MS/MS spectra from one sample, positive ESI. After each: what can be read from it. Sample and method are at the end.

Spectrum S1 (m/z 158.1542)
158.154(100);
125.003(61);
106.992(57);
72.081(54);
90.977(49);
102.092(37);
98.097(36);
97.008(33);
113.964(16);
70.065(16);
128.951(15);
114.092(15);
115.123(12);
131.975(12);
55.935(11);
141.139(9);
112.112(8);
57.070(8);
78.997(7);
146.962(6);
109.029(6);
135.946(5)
Best ion formula, uncertain: C9H20NO+. Some main peaks are unassigned, so the spectrum may be mixed. Retention 4.2 min.

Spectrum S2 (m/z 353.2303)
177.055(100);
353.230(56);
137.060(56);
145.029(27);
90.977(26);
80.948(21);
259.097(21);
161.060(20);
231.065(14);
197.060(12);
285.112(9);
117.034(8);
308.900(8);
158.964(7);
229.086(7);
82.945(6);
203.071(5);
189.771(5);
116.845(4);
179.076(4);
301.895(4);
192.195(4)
Best ion formula, uncertain: C18H34NaO5+. A better scan would help confirm this. Retention 4.2 min.

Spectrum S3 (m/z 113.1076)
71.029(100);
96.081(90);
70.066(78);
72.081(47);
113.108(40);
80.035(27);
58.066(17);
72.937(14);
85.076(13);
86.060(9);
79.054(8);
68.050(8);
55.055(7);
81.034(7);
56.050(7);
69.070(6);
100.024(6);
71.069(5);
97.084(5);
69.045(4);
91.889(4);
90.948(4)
Composition C6H13N2+; not identified further. Estimated probability 1.00. Retention 4.3 min.
Peak assignments: 55.055: C4H7+ | 56.050: C3H6N+ | 58.066: C3H8N+ | 68.050: C4H6N+ | 69.045: C3H5N2+ | 69.070: C5H9+ | 70.066: C4H8N+ | 72.081: C4H10N+ | 85.076: C4H9N2+ | 96.081: C6H10N+ | 113.108: C6H13N2+ (precursor)

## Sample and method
Organism: Homo sapiens
Instrument: Q Exactive
Preparation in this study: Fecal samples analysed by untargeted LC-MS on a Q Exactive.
Clinical group: inflammatory bowel disease
Material: feces
Data set: IBD Stool Samples Metabolomics
Accession: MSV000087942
